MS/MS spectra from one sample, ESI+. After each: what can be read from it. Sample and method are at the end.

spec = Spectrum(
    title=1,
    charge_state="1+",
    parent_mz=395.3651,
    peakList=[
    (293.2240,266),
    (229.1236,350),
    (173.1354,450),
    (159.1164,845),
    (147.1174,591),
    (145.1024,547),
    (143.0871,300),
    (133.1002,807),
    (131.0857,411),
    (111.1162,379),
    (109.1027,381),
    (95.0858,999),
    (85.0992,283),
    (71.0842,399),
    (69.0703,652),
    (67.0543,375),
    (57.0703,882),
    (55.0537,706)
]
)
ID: C29H47+; most likely C29H50O2 as [M+H-2H2O]+. No structure assigned. Likely class: Steroids and steroid derivatives. (p = 0.82). Observed at 17.3 min.
Assigned peaks: 159.1164: C12H15+; 147.1174: C11H15+; 131.0857: C10H11+; 111.1162: C8H15+; 95.0858: C7H11+; 69.0703: C5H9+; 67.0543: C5H7+; 57.0703: C4H9+; 55.0537: C4H7+

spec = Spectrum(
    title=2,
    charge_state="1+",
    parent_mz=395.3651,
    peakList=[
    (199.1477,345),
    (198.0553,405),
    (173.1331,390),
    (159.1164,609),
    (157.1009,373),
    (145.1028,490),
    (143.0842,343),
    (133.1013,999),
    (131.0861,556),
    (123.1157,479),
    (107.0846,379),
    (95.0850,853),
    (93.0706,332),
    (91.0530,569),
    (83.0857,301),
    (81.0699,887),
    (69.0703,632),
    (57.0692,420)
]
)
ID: C29H47+; most likely C29H50O2 as [M+H-2H2O]+. No structure assigned. Likely class: Steroids and steroid derivatives. (p = 0.83). Observed at 17.3 min.
Assigned peaks: 199.1477: C15H19+; 173.1331: C13H17+; 159.1164: C12H15+; 157.1009: C12H13+; 133.1013: C10H13+; 131.0861: C10H11+; 95.0850: C7H11+; 93.0706: C7H9+; 83.0857: C6H11+; 81.0699: C6H9+; 69.0703: C5H9+; 57.0692: C4H9+

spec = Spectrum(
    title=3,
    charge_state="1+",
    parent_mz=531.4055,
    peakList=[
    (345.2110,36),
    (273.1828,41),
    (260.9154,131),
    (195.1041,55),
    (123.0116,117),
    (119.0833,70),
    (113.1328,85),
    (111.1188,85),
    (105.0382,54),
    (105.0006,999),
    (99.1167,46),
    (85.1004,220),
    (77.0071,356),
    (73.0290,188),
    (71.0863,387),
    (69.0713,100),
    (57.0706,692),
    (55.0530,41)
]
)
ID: [M+H]+ of C30H58O5S; probably CCCCCCCCCCCCOC(=O)CCSCCC(=O)OCCCCCCC(O)CCCCC or a near isomer. Likely class: Carboxylic acids and derivatives. (p = 0.85). Observed at 17.4 min.
Candidates for C30H58O5S [M+H]+, with the chance of each: Didodecyl 3,3'-sulphinylbispropionate, CCCCCCCCCCCCOC(=O)CC[S+]([O-])CCC(=O)OCCCCCCCCCCCC: 30%; CCCCCCCCCCCCOC(=O)CCSCCC(=O)OCCCCCCC(O)CCCCC: 5%; CCCCCCCCCCCCOC(=O)CCSCC(O)C(=O)OCCCCCCCCCCCC: 4%; CC(C)CCCCCCCCCOC(=O)CC[S+]([O-])CCC(=O)OCCCCCCCCCC(C)C (in silico): 3%; CCCCCCCCCCCCOC(=O)CCSCCC(=O)OCCCCCCCCCCCCO (in silico): 3%; not listed: 55%
Assigned peaks: 195.1041: C8H19O3S+; 123.0116: C3H7O3S+; 113.1328: C8H17+; 105.0006: C3H5O2S+; 99.1167: C7H15+; 85.1004: C6H13+; 73.0290: C3H5O2+; 71.0863: C5H11+; 57.0706: C4H9+

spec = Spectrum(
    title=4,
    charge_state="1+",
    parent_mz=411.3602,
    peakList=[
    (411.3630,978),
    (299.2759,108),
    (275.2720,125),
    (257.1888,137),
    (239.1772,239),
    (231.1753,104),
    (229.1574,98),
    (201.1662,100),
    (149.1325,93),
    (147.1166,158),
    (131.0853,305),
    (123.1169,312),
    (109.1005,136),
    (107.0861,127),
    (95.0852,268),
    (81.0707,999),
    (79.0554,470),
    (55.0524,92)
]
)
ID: Best ion formula, uncertain: C29H47O+. (p = 0.81). Observed at 17.4 min.
Candidates for C29H46O [M+H]+, with the chance of each: CCC(C=CC(C)C1CCC2C3CC(=O)C4=CCCCC4(C)C3CCC12C)C(C)C: 18%; CCC(C=CC(C)C1CCC2C3CC(=O)C45CC4CCC5(C)C3CCC12C)C(C)C: 13%; CC1=C(C(C)C)C1CC(C)C1CCC2C3CC=C4CC(O)CCC4(C)C3CCC12C: 6%; CC(CC1=CCCCCC1)C1CCC2C3CC=C4CC(O)CCC4(C)C3CCC12C: 6%; Calysterol, CC(C)C1=C(CC(C)C2CCC3C4CC=C5CC(O)CCC5(C)C4CCC23C)C1C: 5%; not listed: 52%
Assigned peaks: 411.3630: precursor; 231.1753: C16H23O+; 149.1325: C11H17+; 147.1166: C11H15+; 131.0853: C10H11+; 123.1169: C9H15+; 109.1005: C8H13+; 107.0861: C8H11+; 95.0852: C7H11+; 81.0707: C6H9+

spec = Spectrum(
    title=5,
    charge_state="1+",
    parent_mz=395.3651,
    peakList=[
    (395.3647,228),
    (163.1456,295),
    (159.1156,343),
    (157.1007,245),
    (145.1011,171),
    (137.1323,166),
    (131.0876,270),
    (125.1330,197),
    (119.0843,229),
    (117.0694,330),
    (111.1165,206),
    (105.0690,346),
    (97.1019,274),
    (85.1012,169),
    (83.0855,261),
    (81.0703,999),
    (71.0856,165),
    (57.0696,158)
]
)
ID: Best ion formula, uncertain: C29H47+. (p = 0.89). Observed at 17.3 min.
Assigned peaks: 395.3647: precursor; 157.1007: C12H13+; 145.1011: C11H13+; 137.1323: C10H17+; 125.1330: C9H17+; 117.0694: C9H9+; 111.1165: C8H15+; 105.0690: C8H9+; 97.1019: C7H13+; 85.1012: C6H13+; 83.0855: C6H11+; 81.0703: C6H9+; 71.0856: C5H11+; 57.0696: C4H9+

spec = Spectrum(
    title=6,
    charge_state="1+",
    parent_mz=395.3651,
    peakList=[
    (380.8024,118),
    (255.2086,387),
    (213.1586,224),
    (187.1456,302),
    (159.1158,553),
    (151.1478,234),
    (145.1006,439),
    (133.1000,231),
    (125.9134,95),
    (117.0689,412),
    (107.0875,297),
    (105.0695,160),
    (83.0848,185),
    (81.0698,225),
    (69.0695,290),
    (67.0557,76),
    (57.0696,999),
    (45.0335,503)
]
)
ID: Ion formula C29H47+; adduct and structure open. This scan alone may not settle the call. (p = 0.95). Observed at 17.4 min.
Assigned peaks: 151.1478: C11H19+; 145.1006: C11H13+; 117.0689: C9H9+; 105.0695: C8H9+; 83.0848: C6H11+; 81.0698: C6H9+; 69.0695: C5H9+; 57.0696: C4H9+

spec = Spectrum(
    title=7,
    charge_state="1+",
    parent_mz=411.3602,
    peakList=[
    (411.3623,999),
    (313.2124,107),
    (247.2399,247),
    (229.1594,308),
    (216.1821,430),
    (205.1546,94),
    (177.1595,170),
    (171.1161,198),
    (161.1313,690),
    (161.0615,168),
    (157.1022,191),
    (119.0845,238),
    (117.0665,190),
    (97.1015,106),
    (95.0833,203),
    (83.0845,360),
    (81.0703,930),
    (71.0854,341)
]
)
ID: Best ion formula, uncertain: C29H47O+. Observed at 17.3 min.

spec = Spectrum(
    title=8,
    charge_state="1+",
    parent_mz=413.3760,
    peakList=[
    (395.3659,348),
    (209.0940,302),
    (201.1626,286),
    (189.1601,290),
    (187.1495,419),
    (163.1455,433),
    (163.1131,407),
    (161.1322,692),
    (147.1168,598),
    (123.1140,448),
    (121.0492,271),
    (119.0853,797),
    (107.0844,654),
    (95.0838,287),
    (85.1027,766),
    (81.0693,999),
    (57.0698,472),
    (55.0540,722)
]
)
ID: Ion formula C29H49O+; adduct and structure open. Observed at 17.3 min.

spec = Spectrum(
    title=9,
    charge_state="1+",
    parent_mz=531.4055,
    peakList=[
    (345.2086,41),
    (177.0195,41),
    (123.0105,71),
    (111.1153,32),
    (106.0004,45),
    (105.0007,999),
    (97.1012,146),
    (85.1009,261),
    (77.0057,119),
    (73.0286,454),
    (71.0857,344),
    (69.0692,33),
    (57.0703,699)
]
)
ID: [M+H]+ of C30H58O5S; probably CCCCCCCCCCCCOC(=O)CCSCCC(=O)OCCCCCCC(O)CCCCC or a near isomer. (p = 0.86). Observed at 17.4 min.
Candidates for C30H58O5S [M+H]+, with the chance of each: Didodecyl 3,3'-sulphinylbispropionate, CCCCCCCCCCCCOC(=O)CC[S+]([O-])CCC(=O)OCCCCCCCCCCCC: 30%; CCCCCCCCCCCCOC(=O)CCSCCC(=O)OCCCCCCC(O)CCCCC: 5%; CCCCCCCCCCCCOC(=O)CCSCC(O)C(=O)OCCCCCCCCCCCC: 4%; CC(C)CCCCCCCCCOC(=O)CC[S+]([O-])CCC(=O)OCCCCCCCCCC(C)C (in silico): 3%; CCCCCCCCCCCCOC(=O)CCSCCC(=O)OCCCCCCCCCCCCO (in silico): 3%; not listed: 55%
Assigned peaks: 345.2086: C18H33O4S+; 123.0105: C3H7O3S+; 105.0007: C3H5O2S+; 97.1012: C7H13+; 85.1009: C6H13+; 77.0057: C2H5OS+; 73.0286: C3H5O2+; 71.0857: C5H11+; 57.0703: C4H9+

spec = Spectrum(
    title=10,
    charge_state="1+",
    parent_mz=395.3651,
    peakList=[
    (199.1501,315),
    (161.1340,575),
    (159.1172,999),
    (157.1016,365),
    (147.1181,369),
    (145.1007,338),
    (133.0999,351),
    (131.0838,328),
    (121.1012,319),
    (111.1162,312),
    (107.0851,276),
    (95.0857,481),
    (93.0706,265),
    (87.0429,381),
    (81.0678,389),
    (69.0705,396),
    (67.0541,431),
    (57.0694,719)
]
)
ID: Best ion formula, uncertain: C29H47+. (p = 0.85). Observed at 17.5 min.
Candidates for C29H50O2 [M+H-2H2O]+, with the chance of each: Ikshusterol, CCC(CCC(C)C1CCC2C3C(O)C=C4CC(O)CCC4(C)C3CCC12C)C(C)C: 7%; CCC(C(C)C)C(O)CC(C)C1CCC2C3CC=C4CC(O)CCC4(C)C3CCC12C: 6%; CC(C)C(CCC(C)C1CCC2C3CC=C4CC(O)CCC4(C)C3CCC12C)C(C)O: 4%; CCC(O)(CCC(C)C1CCC2C3CC=C4CC(O)CCC4(C)C3CCC12C)C(C)C: 4%; not listed: 79%
Assigned peaks: 159.1172: C12H15+; 157.1016: C12H13+; 145.1007: C11H13+; 111.1162: C8H15+; 107.0851: C8H11+; 95.0857: C7H11+; 93.0706: C7H9+; 69.0705: C5H9+; 67.0541: C5H7+; 57.0694: C4H9+

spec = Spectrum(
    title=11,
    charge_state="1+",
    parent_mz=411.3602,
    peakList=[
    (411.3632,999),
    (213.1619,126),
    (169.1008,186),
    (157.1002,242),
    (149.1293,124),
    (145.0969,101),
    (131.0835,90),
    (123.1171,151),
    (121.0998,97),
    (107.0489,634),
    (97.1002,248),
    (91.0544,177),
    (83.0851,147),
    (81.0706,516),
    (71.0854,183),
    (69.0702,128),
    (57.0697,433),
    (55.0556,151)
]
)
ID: Best ion formula, uncertain: C29H47O+. (p = 0.81). Observed at 17.4 min.
Assigned peaks: 411.3632: precursor; 169.1008: C13H13+; 123.1171: C9H15+; 107.0489: C7H7O+; 97.1002: C7H13+; 91.0544: C7H7+; 83.0851: C6H11+; 81.0706: C6H9+; 71.0854: C5H11+; 69.0702: C5H9+; 57.0697: C4H9+

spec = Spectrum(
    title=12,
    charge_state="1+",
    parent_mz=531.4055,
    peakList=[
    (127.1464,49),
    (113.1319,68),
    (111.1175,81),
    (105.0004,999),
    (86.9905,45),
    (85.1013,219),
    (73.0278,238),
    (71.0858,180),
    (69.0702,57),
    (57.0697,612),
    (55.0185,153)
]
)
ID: [M+H]+ of C30H58O5S; probably CCCCCCCCCCCCOC(=O)CCSCCC(=O)OCCCCCCC(O)CCCCC or a near isomer. (p = 0.84). Observed at 17.4 min.
Candidates for C30H58O5S [M+H]+, with the chance of each: Didodecyl 3,3'-sulphinylbispropionate, CCCCCCCCCCCCOC(=O)CC[S+]([O-])CCC(=O)OCCCCCCCCCCCC: 30%; CCCCCCCCCCCCOC(=O)CCSCCC(=O)OCCCCCCC(O)CCCCC: 5%; CCCCCCCCCCCCOC(=O)CCSCC(O)C(=O)OCCCCCCCCCCCC: 4%; CC(C)CCCCCCCCCOC(=O)CC[S+]([O-])CCC(=O)OCCCCCCCCCC(C)C (in silico): 3%; CCCCCCCCCCCCOC(=O)CCSCCC(=O)OCCCCCCCCCCCCO (in silico): 3%; not listed: 55%
Assigned peaks: 113.1319: C8H17+; 111.1175: C8H15+; 105.0004: C3H5O2S+; 86.9905: C3H3OS+; 85.1013: C6H13+; 73.0278: C3H5O2+; 71.0858: C5H11+; 69.0702: C5H9+; 57.0697: C4H9+; 55.0185: C3H3O+

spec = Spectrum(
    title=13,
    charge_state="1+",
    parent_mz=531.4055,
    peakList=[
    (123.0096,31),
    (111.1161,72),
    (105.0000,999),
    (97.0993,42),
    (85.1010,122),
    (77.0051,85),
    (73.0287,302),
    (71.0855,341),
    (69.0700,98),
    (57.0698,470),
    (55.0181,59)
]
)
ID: [M+H]+ of C30H58O5S; probably CCCCCCCCCCCCOC(=O)CCSCCC(=O)OCCCCCCC(O)CCCCC or a near isomer. Likely class: Carboxylic acids and derivatives. (p = 0.87). Observed at 17.4 min.
Candidates for C30H58O5S [M+H]+, with the chance of each: Didodecyl 3,3'-sulphinylbispropionate, CCCCCCCCCCCCOC(=O)CC[S+]([O-])CCC(=O)OCCCCCCCCCCCC: 30%; CCCCCCCCCCCCOC(=O)CCSCCC(=O)OCCCCCCC(O)CCCCC: 5%; CCCCCCCCCCCCOC(=O)CCSCC(O)C(=O)OCCCCCCCCCCCC: 4%; CC(C)CCCCCCCCCOC(=O)CC[S+]([O-])CCC(=O)OCCCCCCCCCC(C)C (in silico): 3%; CCCCCCCCCCCCOC(=O)CCSCCC(=O)OCCCCCCCCCCCCO (in silico): 3%; not listed: 55%
Assigned peaks: 111.1161: C8H15+; 105.0000: C3H5O2S+; 85.1010: C6H13+; 77.0051: C2H5OS+; 73.0287: C3H5O2+; 71.0855: C5H11+; 69.0700: C5H9+; 57.0698: C4H9+; 55.0181: C3H3O+

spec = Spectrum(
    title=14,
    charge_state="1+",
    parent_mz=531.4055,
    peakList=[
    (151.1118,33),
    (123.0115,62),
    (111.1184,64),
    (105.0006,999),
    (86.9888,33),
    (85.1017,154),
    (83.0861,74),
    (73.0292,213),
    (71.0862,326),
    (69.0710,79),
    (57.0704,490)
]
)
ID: [M+H]+ of C30H58O5S; probably CCCCCCCCCCCCOC(=O)CCSCCC(=O)OCCCCCCC(O)CCCCC or a near isomer. Likely class: Carboxylic acids and derivatives. (p = 0.85). Observed at 17.4 min.
Candidates for C30H58O5S [M+H]+, with the chance of each: Didodecyl 3,3'-sulphinylbispropionate, CCCCCCCCCCCCOC(=O)CC[S+]([O-])CCC(=O)OCCCCCCCCCCCC: 30%; CCCCCCCCCCCCOC(=O)CCSCCC(=O)OCCCCCCC(O)CCCCC: 5%; CCCCCCCCCCCCOC(=O)CCSCC(O)C(=O)OCCCCCCCCCCCC: 4%; CC(C)CCCCCCCCCOC(=O)CC[S+]([O-])CCC(=O)OCCCCCCCCCC(C)C (in silico): 3%; CCCCCCCCCCCCOC(=O)CCSCCC(=O)OCCCCCCCCCCCCO (in silico): 3%; not listed: 55%
Assigned peaks: 123.0115: C3H7O3S+; 105.0006: C3H5O2S+; 85.1017: C6H13+; 83.0861: C6H11+; 73.0292: C3H5O2+; 71.0862: C5H11+; 57.0704: C4H9+

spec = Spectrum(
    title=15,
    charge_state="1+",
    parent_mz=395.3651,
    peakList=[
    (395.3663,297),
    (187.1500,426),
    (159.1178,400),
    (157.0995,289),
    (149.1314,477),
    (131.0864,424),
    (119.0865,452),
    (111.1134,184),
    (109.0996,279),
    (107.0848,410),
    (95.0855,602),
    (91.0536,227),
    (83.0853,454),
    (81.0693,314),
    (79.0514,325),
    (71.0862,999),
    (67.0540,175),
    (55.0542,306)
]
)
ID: Best ion formula, uncertain: C29H47+. (p = 0.54). Observed at 17.3 min.
Assigned peaks: 395.3663: precursor; 159.1178: C12H15+; 131.0864: C10H11+; 119.0865: C9H11+; 107.0848: C8H11+; 95.0855: C7H11+; 91.0536: C7H7+; 83.0853: C6H11+; 81.0693: C6H9+; 71.0862: C5H11+; 67.0540: C5H7+; 55.0542: C4H7+

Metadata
Sample origin: Sandwithia guyanensis
Instrument: 6520 Quadrupole Time-of-Flight LC/MS
Preparation in this study: Bark extract fractionated chromatographically; fractions analysed by LC-MS/MS in positive mode on an Agilent 6520 QTOF.
Fraction: F5
Material: bark
Study: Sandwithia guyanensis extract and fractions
